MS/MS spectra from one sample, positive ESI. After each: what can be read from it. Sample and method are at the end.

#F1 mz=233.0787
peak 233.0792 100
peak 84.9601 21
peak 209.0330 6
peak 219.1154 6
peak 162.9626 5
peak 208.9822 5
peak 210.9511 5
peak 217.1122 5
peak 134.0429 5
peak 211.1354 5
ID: Ion formula probably C11H14NaO4+. This ion alone may not settle the call. Retention 3.9 min.

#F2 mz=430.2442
peak 430.2437 100 (precursor)
peak 216.1233 45 (C10H18NO4+)
peak 123.1171 9 (C9H15+)
peak 159.0643 8 (C7H11O4+)
peak 217.1268 7
peak 115.0379 6 (C5H7O3+)
peak 84.0819 3
peak 176.0915 3 (C7H14NO4+)
peak 298.1958 2
peak 242.1424 2
ID: Ion formula probably C21H36NO8+. A better scan would help confirm this. Confidence 0.77. Retention 3.5 min.

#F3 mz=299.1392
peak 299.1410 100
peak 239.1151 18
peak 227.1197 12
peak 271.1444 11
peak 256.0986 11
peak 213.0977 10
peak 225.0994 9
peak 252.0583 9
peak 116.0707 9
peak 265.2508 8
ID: Mass differences fit CO to 271.1444. By mass alone: 116.0707 C5H10NO2+. No formula scored well. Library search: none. Retention 3.8 min.

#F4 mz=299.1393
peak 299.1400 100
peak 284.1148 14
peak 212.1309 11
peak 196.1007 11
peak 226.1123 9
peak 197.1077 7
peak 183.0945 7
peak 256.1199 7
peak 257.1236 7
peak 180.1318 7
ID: Ion formula probably C17H19N2O3+. Retention 3.4 min.

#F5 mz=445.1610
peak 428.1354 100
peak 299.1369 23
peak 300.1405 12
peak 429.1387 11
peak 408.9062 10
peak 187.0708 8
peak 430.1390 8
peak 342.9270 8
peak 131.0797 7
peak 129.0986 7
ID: No formula scored well. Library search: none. Retention 3.5 min.

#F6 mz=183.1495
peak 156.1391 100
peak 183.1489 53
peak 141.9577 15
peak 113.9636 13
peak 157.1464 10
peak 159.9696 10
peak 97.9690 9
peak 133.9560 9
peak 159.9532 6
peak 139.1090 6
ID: Composition C10H19N2O+; not identified further. A better scan would help confirm this. Retention 3.8 min.

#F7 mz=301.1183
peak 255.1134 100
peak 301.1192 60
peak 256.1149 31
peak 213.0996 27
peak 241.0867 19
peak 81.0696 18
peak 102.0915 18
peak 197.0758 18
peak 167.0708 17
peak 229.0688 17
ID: Ion C16H17N2O4+, likely [M+H]+ of C16H16N2O4; structure open. Retention 4.0 min.

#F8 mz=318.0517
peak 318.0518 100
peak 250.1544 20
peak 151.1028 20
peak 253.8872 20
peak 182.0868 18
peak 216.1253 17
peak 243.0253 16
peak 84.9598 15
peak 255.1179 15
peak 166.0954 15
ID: Composition C12H13N3NaO4S+; not identified further. This ion alone may not settle the call. Retention 3.8 min.

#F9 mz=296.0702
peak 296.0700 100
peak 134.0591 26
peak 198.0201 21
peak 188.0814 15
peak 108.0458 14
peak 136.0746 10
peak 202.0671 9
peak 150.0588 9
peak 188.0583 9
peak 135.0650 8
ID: [M+H]+ of C12H13N3O4S; best candidate, uncertain: Acetyl-sulfamethoxazole, CC(=O)Nc1ccc(S(=O)(=O)Nc2cc(C)on2)cc1. Retention 3.7 min.

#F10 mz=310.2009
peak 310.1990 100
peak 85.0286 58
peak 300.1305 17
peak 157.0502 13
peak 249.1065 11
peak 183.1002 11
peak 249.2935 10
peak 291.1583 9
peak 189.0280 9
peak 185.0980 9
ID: Composition C17H28NO4+; not identified further. Retention 4.1 min.

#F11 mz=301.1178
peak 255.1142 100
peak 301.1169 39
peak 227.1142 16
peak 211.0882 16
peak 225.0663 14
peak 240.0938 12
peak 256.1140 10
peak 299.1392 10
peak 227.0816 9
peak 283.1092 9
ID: Ion C16H17N2O4+, likely [M+H]+ of C16H16N2O4; structure open. Retention 4.0 min.

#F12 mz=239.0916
peak 239.0910 100 (precursor)
peak 193.0851 91 (C11H13O3+ (CH2O2 lost))
peak 179.0704 86 (C10H11O3+ (C2H4O2 lost))
peak 221.0823 18
peak 194.0892 16
peak 165.0541 11 (C9H9O3+ (C3H6O2 lost))
peak 175.0757 9 (C11H11O2+ (CH2O2 + H2O lost))
peak 180.0737 8
peak 133.0622 8
peak 147.0798 5 (C10H11O+ (C2H4O4 lost))
ID: Ion C12H15O5+, likely [M+H]+ of C12H14O5; structure open. Confidence 0.77. Retention 3.4 min.
Possible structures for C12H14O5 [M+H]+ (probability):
  3-carboxy-4-methyl-5-propylene-2-furanpropanoic acid, CC=Cc1oc(CCC(=O)O)c(C(=O)O)c1C: 0.31
  3,4-dimethyl-5-carboxyethyl-2-furanacrylic acid, Cc1c(C=CC(=O)O)oc(CCC(=O)O)c1C: 0.05
  something else: 0.64

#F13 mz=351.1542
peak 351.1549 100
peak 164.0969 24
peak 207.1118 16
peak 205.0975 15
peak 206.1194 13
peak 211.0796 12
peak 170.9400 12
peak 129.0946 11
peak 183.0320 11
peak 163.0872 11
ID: Ion formula probably C17H23N2O6+. A better scan would help confirm this. Retention 3.6 min.

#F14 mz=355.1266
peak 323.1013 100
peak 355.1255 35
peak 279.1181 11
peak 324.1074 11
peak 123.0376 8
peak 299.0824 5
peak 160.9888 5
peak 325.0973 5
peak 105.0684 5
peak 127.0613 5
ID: Composition C17H20N2NaO5+; not identified further. This ion alone may not settle the call. Retention 4.1 min.

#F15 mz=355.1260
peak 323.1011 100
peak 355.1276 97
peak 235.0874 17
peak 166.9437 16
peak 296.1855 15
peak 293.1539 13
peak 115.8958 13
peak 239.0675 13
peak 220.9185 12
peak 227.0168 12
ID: Ion formula probably C17H20N2NaO5+. A better scan would help confirm this. Retention 4.0 min.

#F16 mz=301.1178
peak 283.1079 100 (C16H15N2O3+ (H2O lost))
peak 241.0972 59 (C14H13N2O2+ (C2H4O2 lost))
peak 299.1417 37
peak 301.1199 30 (precursor)
peak 213.1043 21
peak 255.1107 20
peak 240.0895 19 (C14H12N2O2+•)
peak 284.1174 18
peak 198.0800 16
peak 226.0749 13
ID: Ion C16H17N2O4+, likely [M+H]+ of C16H16N2O4; structure open. A better scan would help confirm this. Confidence 0.73. Retention 4.0 min.

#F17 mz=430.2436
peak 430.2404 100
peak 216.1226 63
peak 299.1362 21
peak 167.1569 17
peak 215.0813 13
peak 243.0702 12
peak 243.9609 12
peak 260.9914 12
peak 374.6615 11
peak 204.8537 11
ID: Ion formula probably C21H36NO8+. A better scan would help confirm this. Retention 3.3 min.

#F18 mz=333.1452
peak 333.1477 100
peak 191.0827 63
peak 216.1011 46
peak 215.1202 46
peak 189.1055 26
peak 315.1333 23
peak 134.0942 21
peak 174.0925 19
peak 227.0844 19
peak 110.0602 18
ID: Mass differences fit H2O to 315.1333. By mass alone: 110.0602 C6H8NO+. No formula scored well. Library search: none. Retention 3.9 min.

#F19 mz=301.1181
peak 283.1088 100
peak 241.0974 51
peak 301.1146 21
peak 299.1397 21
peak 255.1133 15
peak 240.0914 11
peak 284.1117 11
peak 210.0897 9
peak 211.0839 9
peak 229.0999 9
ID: Composition C16H17N2O4+; not identified further. A better scan would help confirm this. Retention 4.1 min.

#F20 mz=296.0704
peak 296.0708 100 (precursor)
peak 134.0601 30 (C8H8NO+ (C4H6N2O3S lost))
peak 198.0224 25 (C8H8NO3S+ (C4H6N2O lost))
peak 136.0767 10
peak 188.0788 8
peak 162.0658 7 (C8H8N3O+ (C4H6O3S lost))
peak 108.0415 7
peak 194.0364 5
peak 160.0860 4 (C9H10N3+ (C3H4O4S lost))
peak 93.0565 3 (C6H7N+•)
ID: [M+H]+ of C12H13N3O4S; best candidate, uncertain: Acetyl-sulfamethoxazole, CC(=O)Nc1ccc(S(=O)(=O)Nc2cc(C)on2)cc1. Likely class: Benzene and substituted derivatives. Confidence 0.62. Retention 3.7 min.
Possible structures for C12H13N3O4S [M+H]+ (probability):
  Acetyl-sulfamethoxazole, CC(=O)Nc1ccc(S(=O)(=O)Nc2cc(C)on2)cc1: 0.62
  something else: 0.38

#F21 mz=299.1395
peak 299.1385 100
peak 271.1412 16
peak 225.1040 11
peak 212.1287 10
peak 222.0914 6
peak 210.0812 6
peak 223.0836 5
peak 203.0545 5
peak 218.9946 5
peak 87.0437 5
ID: Composition C17H19N2O3+; not identified further. A better scan would help confirm this. Retention 3.4 min.

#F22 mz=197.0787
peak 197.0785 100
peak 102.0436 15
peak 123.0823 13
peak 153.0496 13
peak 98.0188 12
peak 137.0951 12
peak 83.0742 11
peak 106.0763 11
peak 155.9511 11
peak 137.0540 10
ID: Composition C8H14NaO4+; not identified further. This ion alone may not settle the call. Retention 3.9 min.

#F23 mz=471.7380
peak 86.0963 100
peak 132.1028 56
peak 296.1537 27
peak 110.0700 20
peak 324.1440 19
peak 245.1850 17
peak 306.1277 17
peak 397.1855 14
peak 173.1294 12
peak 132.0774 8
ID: By mass alone: 86.0963 C5H12N+. Commonly read as 86.0963 (leucine or isoleucine immonium), though other structures fit. No formula scored well. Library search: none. Retention 3.5 min.

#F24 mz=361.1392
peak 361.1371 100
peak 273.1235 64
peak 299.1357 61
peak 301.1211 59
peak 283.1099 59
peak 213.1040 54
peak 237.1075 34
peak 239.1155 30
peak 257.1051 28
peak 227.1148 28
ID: Ion formula probably C18H21N2O6+. Retention 3.8 min.

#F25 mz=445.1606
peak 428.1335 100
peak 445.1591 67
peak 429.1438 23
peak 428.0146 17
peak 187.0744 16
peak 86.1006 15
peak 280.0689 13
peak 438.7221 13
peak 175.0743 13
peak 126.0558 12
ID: Mass differences fit NH3 to 428.1335. No formula scored well. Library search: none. Retention 3.5 min.

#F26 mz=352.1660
peak 120.0804 100 (C8H10N+)
peak 352.1638 75 (precursor)
peak 205.0969 58 (C11H13N2O2+ (C9H9NO lost))
peak 188.0718 35
peak 146.0592 9 (C9H8NO+)
peak 159.0931 8
peak 306.1646 6
peak 189.0747 6
peak 121.0854 5
peak 223.1128 4
ID: Tentatively H-phe-trp-oh, NC(Cc1ccccc1)C(=O)NC(Cc1c[nH]c2ccccc12)C(=O)O or a related isomer (C20H21N3O3, [M+H]+). Likely class: Carboxylic acids and derivatives. Confidence 0.65. Retention 3.3 min.
Possible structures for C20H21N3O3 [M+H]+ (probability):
  H-phe-trp-oh, NC(Cc1ccccc1)C(=O)NC(Cc1c[nH]c2ccccc12)C(=O)O: 0.65
  something else: 0.35

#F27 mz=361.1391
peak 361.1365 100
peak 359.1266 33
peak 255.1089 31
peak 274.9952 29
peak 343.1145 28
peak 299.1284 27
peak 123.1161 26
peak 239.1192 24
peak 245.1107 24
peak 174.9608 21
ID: Ion formula probably C18H21N2O6+. A better scan would help confirm this. Retention 3.8 min.

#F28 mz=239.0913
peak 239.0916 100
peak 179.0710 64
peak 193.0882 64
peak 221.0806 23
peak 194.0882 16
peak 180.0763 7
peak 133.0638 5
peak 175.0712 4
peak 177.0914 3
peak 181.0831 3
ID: Composition C12H15O5+; not identified further. A better scan would help confirm this. Retention 3.4 min.

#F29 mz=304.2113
peak 304.2103 100 (precursor)
peak 85.0286 65 (C4H5O2+)
peak 204.1217 11 (C9H18NO4+ (C6H12O lost))
peak 201.1274 9 (C14H17O+ (CH13NO4 lost))
peak 198.0824 8
peak 81.0677 8
peak 102.0926 8
peak 144.1036 8
peak 249.9887 7
peak 276.1954 7
ID: Tentatively the lipid CAR 8:0;O (C15H29NO5, [M+H]+). Confidence 0.58. Retention 3.2 min.

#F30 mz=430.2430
peak 430.2443 100 (precursor)
peak 216.1233 69 (C10H18NO4+)
peak 123.1166 10 (C9H15+)
peak 217.1241 6
peak 242.1390 5 (C12H20NO4+ (C9H16O4 lost))
peak 99.0467 5
peak 159.0665 5
peak 115.0399 4
peak 350.9814 3
peak 292.9957 3
ID: Ion formula probably C21H36NO8+. A better scan would help confirm this. Confidence 0.79. Retention 3.5 min.

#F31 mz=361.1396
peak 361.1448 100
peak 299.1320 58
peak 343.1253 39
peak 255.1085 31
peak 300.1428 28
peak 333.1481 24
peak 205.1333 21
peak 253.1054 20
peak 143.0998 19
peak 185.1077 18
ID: Mass differences fit C6H8O6 to 185.1077. No formula scored well. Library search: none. Retention 3.8 min.

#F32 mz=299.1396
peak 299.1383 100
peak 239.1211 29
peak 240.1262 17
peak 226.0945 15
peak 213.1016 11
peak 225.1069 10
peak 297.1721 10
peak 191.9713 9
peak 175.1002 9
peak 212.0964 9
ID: Ion formula probably C17H19N2O3+. A better scan would help confirm this. Retention 3.8 min.

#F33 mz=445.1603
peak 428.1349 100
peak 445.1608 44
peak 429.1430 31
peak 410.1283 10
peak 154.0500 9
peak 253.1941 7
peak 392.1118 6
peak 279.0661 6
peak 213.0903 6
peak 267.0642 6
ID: Ion formula probably C22H25N2O8+. Retention 3.7 min.

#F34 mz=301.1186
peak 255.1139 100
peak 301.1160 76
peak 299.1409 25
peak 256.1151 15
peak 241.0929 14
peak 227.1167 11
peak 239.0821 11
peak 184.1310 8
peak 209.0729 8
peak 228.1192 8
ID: Ion formula probably C16H17N2O4+. Retention 4.0 min.

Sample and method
Species: Homo sapiens
MS platform: maXis 4G
Preparation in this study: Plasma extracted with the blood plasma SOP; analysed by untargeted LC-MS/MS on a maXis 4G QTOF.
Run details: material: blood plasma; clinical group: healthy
Study: Nobel twin study blood plasma
MassIVE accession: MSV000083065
